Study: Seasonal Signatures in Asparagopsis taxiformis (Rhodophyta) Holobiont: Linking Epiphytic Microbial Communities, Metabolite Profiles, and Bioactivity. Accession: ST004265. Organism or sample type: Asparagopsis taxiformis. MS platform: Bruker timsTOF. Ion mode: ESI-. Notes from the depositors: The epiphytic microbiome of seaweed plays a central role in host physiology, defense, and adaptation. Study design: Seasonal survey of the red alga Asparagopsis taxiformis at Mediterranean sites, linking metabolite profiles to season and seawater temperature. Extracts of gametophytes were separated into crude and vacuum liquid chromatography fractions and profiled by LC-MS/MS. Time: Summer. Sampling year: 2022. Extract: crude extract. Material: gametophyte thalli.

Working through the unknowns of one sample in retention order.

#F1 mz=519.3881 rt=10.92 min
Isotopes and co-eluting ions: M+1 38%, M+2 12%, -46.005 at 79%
473.3488 | 4 / 473.3841 | 100 = C27H53O6- / 474.3866 | 35 / 475.3702 | 4
475.3883 | 9 / 517.1203 | 5
Annotation: Best ion formula, uncertain: C28H55O8-. A better scan would help confirm this.

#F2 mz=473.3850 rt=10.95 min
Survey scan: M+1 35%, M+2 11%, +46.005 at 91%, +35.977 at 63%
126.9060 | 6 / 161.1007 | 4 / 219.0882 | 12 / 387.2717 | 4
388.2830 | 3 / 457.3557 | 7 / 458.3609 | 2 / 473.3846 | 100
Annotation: Best ion formula, uncertain: C27H53O6-. Another ion of the same compound would help confirm this.

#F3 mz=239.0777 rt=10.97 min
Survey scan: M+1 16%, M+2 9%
152.9686 | 19 = C2HO8- / 221.0675 | 100 = C8H13O7- / 223.0473 | 14
Annotation: Ion C8H15O8-, likely [M-H]- of C8H16O8; structure open. A better scan would help confirm this.
Candidates for C8H16O8 [M-H]-, with the chance of each: 3,4,5,6,7,8-hexahydroxyoctanoic acid, O=C(O)CC(O)C(O)C(O)C(O)C(O)CO: 5%; cyclooctane-1,2,3,4,5,6,7,8-octol, OC1C(O)C(O)C(O)C(O)C(O)C(O)C1O: 5%; 2,4,5,6,7,8-hexahydroxyoctanoic acid, O=C(O)C(O)CC(O)C(O)C(O)C(O)CO (in silico): 3%; something else: 87%

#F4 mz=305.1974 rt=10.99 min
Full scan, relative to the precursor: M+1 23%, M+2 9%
219.0867 | 100 = C9H15O6- / 220.0901 | 22 / 289.1664 | 93 = C14H25O6- / 290.1678 | 16
305.1987 | 44 = C15H29O6- (precursor)
Annotation: Best ion formula, uncertain: C15H29O6-. A better scan would help confirm this.

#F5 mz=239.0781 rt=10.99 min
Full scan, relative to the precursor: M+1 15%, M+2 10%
193.0889 | 11 / 203.0585 | 25 / 221.0671 | 100 = C8H13O7- / 222.0720 | 19
224.0267 | 15
Annotation: Ion C8H15O8-, likely [M-H]- of C8H16O8; structure open. A better scan would help confirm this.
Candidates for C8H16O8 [M-H]-, with the chance of each: 3,4,5,6,7,8-hexahydroxyoctanoic acid, O=C(O)CC(O)C(O)C(O)C(O)C(O)CO: 5%; cyclooctane-1,2,3,4,5,6,7,8-octol, OC1C(O)C(O)C(O)C(O)C(O)C(O)C1O: 5%; 2,4,5,6,7,8-hexahydroxyoctanoic acid, O=C(O)C(O)CC(O)C(O)C(O)C(O)CO (in silico): 3%; something else: 87%

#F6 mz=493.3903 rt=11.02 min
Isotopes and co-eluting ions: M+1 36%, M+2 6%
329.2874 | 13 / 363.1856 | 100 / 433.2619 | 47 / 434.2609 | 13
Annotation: Best ion formula, uncertain: C30H53O5-. Another ion of the same compound would help confirm this. Some main peaks are unassigned, so the spectrum may be mixed.

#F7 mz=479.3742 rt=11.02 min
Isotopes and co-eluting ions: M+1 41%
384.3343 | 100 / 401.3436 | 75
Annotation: Best ion formula, uncertain: C29H51O5-. A better scan would help confirm this. Some main peaks are unassigned, so the spectrum may be mixed.

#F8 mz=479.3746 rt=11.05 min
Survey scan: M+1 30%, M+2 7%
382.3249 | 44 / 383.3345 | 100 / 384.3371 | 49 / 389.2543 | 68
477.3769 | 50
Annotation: Best ion formula, uncertain: C29H51O5-. A better scan would help confirm this.

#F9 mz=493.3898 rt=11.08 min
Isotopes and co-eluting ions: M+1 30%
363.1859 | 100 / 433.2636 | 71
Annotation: Best ion formula, uncertain: C30H53O5-. Another ion of the same compound would help confirm this. Some main peaks are unassigned, so the spectrum may be mixed.

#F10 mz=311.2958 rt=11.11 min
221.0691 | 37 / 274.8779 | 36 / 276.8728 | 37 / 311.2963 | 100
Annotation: The ion is C20H39O2-. Some main peaks are unassigned, so the spectrum may be mixed.

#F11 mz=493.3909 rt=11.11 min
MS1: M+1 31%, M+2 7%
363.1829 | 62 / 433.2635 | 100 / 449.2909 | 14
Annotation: Best ion formula, uncertain: C30H53O5-. Another ion of the same compound would help confirm this. Some main peaks are unassigned, so the spectrum may be mixed.

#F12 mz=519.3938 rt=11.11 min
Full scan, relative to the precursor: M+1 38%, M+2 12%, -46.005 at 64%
329.2896 | 4 / 473.3854 | 100 = C27H53O6- / 473.5751 | 4 / 474.3663 | 6
474.3914 | 28 / 475.3853 | 4
Annotation: Best ion formula, uncertain: C28H55O8-.

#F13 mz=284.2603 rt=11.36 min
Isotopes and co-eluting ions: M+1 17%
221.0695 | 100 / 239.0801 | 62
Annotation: Best ion formula, uncertain: C17H34NO2-. A better scan would help confirm this. Some main peaks are unassigned, so the spectrum may be mixed.

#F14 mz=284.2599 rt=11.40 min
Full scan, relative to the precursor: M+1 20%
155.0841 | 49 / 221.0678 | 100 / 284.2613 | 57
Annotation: Best ion formula, uncertain: C17H34NO2-. A better scan would help confirm this. Some main peaks are unassigned, so the spectrum may be mixed.

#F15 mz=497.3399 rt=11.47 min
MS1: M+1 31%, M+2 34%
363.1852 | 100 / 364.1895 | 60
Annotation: Best ion formula, uncertain: C29H50ClO4-. Another ion of the same compound would help confirm this. Some main peaks are unassigned, so the spectrum may be mixed.

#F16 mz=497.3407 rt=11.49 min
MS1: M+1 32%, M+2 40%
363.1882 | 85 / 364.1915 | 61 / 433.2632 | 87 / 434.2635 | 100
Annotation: Best ion formula, uncertain: C29H50ClO4-. Another ion of the same compound would help confirm this. Some main peaks are unassigned, so the spectrum may be mixed.

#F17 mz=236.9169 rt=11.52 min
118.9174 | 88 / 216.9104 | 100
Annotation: Likely inorganic or metal-containing ion. A better scan would help confirm this.

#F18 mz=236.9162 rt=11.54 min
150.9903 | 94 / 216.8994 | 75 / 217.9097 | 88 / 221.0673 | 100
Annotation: Likely inorganic or metal-containing ion. A better scan would help confirm this.

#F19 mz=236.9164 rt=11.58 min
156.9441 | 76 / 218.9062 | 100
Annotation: Likely inorganic or metal-containing ion. A better scan would help confirm this.
